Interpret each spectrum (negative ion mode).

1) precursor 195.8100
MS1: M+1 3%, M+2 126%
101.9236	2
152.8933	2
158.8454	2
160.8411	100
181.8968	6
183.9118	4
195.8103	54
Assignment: Likely inorganic or metal-containing ion. Observed at 2.8 min. CE 40.

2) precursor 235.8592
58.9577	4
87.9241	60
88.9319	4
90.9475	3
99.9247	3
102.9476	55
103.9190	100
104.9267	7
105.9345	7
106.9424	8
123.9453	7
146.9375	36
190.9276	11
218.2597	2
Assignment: Likely inorganic or metal-containing ion. The spectrum may be mixed. Observed at 2.8 min. CE 40.

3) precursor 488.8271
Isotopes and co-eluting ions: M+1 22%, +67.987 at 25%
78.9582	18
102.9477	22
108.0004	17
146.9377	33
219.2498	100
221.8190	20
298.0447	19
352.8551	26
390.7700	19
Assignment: Likely inorganic or metal-containing ion. Observed at 2.8 min. CE 40.

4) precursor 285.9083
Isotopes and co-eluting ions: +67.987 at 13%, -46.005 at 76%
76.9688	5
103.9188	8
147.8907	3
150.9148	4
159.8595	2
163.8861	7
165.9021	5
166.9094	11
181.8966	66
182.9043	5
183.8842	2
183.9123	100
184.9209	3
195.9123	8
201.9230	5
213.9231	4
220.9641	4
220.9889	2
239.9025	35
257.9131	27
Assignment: Likely inorganic or metal-containing ion. Observed at 2.8 min. CE 40.

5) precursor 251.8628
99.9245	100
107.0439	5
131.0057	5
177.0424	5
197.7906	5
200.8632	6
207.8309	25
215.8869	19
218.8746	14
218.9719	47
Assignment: Likely inorganic or metal-containing ion. The spectrum may be mixed. Observed at 2.8 min. CE 40.

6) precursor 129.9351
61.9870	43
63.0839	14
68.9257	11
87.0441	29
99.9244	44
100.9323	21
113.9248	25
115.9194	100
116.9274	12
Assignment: Likely inorganic or metal-containing ion. The spectrum may be mixed. Observed at 2.8 min. CE 40.

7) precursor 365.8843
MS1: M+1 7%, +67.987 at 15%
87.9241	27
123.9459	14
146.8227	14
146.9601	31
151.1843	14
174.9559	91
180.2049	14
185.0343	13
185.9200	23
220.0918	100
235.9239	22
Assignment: Likely inorganic or metal-containing ion. Observed at 2.8 min. CE 40.

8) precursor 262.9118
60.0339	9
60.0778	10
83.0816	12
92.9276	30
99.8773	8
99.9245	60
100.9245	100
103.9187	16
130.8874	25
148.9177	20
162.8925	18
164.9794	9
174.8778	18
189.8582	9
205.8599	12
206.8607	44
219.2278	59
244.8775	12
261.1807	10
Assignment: Likely inorganic or metal-containing ion. The spectrum may be mixed. Observed at 2.9 min. CE 40.

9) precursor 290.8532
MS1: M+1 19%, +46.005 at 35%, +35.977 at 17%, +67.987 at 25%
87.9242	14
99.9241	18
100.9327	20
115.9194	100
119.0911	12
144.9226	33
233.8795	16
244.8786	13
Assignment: Likely inorganic or metal-containing ion. Observed at 2.9 min. CE 40.

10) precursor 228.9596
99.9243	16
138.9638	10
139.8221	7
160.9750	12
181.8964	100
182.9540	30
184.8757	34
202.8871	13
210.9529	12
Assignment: Likely inorganic or metal-containing ion. The spectrum may be mixed. Observed at 2.9 min. CE 40.

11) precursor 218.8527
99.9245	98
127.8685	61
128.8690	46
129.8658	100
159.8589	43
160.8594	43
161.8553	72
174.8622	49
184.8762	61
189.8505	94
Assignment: Likely inorganic or metal-containing ion. The spectrum may be mixed. Observed at 2.9 min. CE 40.

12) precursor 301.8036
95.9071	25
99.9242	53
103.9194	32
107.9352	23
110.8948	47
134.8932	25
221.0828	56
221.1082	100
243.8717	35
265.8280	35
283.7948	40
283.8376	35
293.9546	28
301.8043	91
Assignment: Likely inorganic or metal-containing ion. The spectrum may be mixed. Observed at 2.9 min. CE 40.

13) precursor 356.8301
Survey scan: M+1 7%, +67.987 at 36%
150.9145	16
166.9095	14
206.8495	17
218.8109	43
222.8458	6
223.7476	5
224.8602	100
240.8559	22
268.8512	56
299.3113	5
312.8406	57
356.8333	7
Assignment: Likely inorganic or metal-containing ion. Observed at 2.9 min. CE 40.

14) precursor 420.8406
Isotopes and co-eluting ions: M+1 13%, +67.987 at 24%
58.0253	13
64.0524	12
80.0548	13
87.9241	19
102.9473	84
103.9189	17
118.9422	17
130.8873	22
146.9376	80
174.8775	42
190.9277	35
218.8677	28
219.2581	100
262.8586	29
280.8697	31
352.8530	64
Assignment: Likely inorganic or metal-containing ion. Observed at 2.9 min. CE 40.

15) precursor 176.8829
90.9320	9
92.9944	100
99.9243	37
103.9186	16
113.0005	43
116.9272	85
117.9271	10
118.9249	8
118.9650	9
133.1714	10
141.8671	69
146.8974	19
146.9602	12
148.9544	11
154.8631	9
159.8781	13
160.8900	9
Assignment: Likely inorganic or metal-containing ion. The spectrum may be mixed. Observed at 2.9 min. CE 40.

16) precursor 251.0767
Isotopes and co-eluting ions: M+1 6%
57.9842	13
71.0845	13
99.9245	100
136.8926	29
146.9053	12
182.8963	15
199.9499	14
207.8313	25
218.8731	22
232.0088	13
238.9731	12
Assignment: Likely inorganic or metal-containing ion. Observed at 2.9 min. CE 40.

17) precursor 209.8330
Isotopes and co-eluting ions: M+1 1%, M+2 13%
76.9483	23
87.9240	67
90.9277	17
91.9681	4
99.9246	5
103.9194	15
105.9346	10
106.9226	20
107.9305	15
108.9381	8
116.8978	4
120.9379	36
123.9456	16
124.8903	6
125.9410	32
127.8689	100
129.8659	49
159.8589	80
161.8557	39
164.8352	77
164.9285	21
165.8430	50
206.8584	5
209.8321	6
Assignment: Likely inorganic or metal-containing ion. Observed at 2.9 min. CE 40.

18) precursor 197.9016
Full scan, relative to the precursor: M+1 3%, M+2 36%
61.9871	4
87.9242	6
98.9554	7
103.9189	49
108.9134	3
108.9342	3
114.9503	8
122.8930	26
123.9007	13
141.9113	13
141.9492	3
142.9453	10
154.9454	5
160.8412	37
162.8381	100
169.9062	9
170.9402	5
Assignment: Likely inorganic or metal-containing ion. Observed at 2.9 min. CE 40.

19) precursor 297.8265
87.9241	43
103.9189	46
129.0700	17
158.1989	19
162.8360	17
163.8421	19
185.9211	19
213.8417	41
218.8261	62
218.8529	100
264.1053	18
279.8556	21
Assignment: Likely inorganic or metal-containing ion. The spectrum may be mixed. Observed at 2.9 min. CE 40.

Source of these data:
Species: Edwardsiella tarda
MS platform: Agilent 6470A
This injection: material: Bacterial cells; time: 5 h; treatment: exogenous L-arginine; medium: M9 minimal medium; strain: ATCC 15947; sample source: Wild-type
Title: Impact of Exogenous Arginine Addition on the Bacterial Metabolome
